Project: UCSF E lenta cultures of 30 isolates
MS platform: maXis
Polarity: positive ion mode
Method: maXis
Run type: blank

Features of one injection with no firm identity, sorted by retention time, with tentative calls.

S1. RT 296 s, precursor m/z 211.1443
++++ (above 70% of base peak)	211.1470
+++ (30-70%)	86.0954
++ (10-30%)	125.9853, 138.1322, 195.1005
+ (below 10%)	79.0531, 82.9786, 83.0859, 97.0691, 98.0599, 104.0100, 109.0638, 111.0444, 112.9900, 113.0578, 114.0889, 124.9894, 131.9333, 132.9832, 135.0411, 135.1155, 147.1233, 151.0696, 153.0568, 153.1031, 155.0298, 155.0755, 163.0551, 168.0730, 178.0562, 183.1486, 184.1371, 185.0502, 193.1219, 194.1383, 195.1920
Neutral losses: CO to 183.1486. Small ions: 153.1031 C8H13N2O+, 83.0859 C6H11+.

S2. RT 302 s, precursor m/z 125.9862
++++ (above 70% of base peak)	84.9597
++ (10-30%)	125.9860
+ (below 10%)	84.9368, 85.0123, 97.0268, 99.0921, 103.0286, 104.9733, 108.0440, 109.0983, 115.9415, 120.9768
Reads as inorganic or metal-containing ion. Confidence 0.80.

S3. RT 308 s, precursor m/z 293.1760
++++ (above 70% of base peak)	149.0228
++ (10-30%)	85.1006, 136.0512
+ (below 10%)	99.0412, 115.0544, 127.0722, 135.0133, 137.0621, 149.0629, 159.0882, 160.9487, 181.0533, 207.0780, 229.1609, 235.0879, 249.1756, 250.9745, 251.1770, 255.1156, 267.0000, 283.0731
Ion C17H25O4+, likely [M+H]+ of C17H24O4; structure open. Class: Benzene and substituted derivatives. Confidence 0.72.
Annotated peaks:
  85.1006 C6H13+
  115.0544 C9H7+ (C8H18O4 lost)
  136.0512 C8H8O2+•
  149.0228 C8H5O3+ (C9H20O lost)

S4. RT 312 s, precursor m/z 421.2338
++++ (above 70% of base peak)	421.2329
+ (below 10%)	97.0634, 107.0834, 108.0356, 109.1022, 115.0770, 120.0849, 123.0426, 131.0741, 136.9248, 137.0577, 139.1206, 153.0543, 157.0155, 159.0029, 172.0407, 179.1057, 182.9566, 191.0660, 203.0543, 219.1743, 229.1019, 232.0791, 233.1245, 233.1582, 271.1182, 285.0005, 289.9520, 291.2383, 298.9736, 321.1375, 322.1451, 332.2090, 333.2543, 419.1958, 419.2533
Ion formula probably C18H39NaO7P+. A better scan would help confirm this.

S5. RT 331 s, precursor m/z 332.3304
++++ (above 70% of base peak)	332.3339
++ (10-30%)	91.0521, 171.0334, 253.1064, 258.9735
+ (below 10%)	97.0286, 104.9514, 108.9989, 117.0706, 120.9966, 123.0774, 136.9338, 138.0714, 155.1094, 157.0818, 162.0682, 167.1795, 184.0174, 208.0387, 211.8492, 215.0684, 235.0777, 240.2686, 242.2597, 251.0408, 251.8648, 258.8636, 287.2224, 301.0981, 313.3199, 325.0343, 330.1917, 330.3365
Ion formula probably C23H42N+. A better scan would help confirm this.

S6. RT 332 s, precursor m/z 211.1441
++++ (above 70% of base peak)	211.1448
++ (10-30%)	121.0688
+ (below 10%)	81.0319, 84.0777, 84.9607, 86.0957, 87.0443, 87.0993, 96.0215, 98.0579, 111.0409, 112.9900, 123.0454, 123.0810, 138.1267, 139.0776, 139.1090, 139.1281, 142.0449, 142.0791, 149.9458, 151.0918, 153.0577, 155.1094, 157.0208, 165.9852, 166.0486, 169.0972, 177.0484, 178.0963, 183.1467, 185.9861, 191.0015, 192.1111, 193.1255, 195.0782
Ion formula probably C11H19N2O2+.

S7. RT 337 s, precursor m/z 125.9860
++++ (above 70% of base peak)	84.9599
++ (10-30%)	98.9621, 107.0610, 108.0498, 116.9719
Reads as inorganic or metal-containing ion. Confidence 0.65.

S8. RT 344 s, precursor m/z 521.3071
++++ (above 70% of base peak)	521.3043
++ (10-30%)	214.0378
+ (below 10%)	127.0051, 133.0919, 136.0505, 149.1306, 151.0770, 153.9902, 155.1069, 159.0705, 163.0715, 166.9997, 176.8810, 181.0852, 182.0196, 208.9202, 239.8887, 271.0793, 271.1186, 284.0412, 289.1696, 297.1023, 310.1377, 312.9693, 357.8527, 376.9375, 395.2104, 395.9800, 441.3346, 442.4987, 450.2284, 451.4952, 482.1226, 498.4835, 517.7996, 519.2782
Reads as siloxane background ion. A better scan would help confirm this. Confidence 0.92.

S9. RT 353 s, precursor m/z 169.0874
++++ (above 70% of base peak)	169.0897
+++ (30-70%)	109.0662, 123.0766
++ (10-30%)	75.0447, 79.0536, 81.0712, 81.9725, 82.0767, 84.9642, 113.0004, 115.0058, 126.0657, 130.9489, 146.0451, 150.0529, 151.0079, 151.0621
Neutral losses: C2H4O2 to 109.0662. Small ions: 75.0447 C3H7O2+.

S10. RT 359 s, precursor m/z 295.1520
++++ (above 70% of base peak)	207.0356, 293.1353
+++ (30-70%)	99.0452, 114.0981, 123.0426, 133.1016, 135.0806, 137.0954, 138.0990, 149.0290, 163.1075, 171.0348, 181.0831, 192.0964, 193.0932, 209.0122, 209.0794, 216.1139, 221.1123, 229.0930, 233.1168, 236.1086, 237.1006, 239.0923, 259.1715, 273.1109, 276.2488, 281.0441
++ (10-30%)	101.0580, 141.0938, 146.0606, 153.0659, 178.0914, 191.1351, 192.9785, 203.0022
Small ions: 163.1075 C6H15N2O3+, 133.1016 C10H13+, 99.0452 C5H7O2+.

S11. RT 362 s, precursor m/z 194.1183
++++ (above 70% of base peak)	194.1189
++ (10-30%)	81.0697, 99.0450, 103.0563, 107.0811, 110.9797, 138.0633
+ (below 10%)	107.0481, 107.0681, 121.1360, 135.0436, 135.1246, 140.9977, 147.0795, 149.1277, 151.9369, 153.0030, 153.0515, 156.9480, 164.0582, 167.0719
Ion formula probably C11H16NO2+.

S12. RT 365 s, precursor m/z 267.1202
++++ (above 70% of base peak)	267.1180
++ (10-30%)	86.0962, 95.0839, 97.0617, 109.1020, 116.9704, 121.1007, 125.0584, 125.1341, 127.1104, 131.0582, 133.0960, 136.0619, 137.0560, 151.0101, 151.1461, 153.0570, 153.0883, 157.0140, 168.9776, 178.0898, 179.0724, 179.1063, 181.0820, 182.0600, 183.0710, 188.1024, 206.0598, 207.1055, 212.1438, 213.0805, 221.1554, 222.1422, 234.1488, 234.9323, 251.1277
Small ions: 121.1007 C9H13+, 109.1020 C8H13+, 86.0962 C5H12N+.

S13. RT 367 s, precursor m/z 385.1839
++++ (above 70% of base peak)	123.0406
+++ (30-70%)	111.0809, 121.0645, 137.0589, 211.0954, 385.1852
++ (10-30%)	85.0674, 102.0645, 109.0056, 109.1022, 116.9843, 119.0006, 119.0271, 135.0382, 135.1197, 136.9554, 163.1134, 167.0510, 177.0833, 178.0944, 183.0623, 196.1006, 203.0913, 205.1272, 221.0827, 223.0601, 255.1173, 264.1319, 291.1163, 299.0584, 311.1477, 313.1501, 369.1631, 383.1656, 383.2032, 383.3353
Reads as siloxane background ion. A better scan would help confirm this. Confidence 0.93.

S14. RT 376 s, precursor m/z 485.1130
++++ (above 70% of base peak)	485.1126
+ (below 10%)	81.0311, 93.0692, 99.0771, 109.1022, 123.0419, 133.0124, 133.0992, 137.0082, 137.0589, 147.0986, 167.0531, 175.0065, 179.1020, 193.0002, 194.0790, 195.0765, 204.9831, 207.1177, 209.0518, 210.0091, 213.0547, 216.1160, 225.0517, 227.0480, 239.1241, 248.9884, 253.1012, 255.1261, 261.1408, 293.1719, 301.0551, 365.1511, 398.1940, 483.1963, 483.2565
Ion formula probably C23H21F3N2NaO3S+. This ion alone may not settle the call. Confidence 0.75.
Annotated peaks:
  81.0311 C3H6NaO+
  93.0692 C7H9+
  109.1022 C8H13+
  133.0124 C5H6FOS+
  147.0986 C8H13F2+
  179.1020 C7H16FN2S+
  216.1160 C12H16FNNa+
  485.1126 precursor

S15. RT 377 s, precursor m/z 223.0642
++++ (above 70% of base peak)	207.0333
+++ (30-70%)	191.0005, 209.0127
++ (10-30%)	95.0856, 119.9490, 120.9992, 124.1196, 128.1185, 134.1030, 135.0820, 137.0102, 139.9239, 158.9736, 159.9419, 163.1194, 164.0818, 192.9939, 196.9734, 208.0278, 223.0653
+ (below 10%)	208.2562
Ion formula probably C9H19S3+. A better scan would help confirm this. Much of the strong signal is not assigned to this ion.

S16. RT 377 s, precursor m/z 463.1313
++++ (above 70% of base peak)	223.0643
+++ (30-70%)	207.0320, 225.0443, 281.0519, 299.0640
++ (10-30%)	191.0013, 209.0109, 224.0641, 226.0467, 227.0247, 248.9865, 267.0051, 297.0876, 300.0612, 355.0669
+ (below 10%)	123.0449, 123.0808, 149.0463, 150.0446, 151.0269, 162.9727, 167.0599, 178.9687, 181.0784, 198.0789, 208.0323, 265.0159, 268.9950, 283.0317, 298.0850, 301.0609, 356.0710, 357.0678, 359.0455, 371.0987, 461.3270
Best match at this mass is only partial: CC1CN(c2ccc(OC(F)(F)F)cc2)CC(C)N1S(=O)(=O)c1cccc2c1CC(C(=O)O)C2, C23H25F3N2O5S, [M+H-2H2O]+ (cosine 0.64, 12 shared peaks). Small ions: 123.0449 C7H7O2+.
